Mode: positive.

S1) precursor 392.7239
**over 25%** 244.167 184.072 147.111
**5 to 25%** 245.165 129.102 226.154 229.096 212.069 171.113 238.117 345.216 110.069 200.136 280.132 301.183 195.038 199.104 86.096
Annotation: By mass alone: 86.096 C5H12N+. No confident formula. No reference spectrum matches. It comes off at 2.8 min.

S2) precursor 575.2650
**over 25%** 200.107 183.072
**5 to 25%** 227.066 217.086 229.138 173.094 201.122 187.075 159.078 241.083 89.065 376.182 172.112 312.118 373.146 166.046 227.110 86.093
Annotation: By mass alone: 172.112 C12H14N+. No confident formula. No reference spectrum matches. It comes off at 2.7 min.

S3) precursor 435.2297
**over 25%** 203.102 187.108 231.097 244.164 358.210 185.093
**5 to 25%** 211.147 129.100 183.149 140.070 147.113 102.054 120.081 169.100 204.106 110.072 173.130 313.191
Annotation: By mass alone: 169.100 C13H13+, 120.081 C8H10N+, 102.054 C4H8NO2+. Often a marker: 120.081 (phenylalanine immonium); isomers are possible. No confident formula. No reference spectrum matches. It comes off at 2.7 min.

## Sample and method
Organism: Mus musculus
Acquired on: maXis
Preparation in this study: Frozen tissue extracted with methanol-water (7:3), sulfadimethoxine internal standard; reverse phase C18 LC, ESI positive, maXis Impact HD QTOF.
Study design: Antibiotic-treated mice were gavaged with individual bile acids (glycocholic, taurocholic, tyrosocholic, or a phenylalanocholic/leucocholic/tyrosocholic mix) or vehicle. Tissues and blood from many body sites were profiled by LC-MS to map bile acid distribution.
This injection: method: C18 reverse phase, ESI positive, maXis Impact HD; extract: methanol-water (7:3); treatment: gavage of Tyrosocholic acid; background: antibiotic treated (ampicillin, vancomycin, neomycin, metronidazole); material: stomach; health: healthy
Project: Antibiotic Mice All Tissue
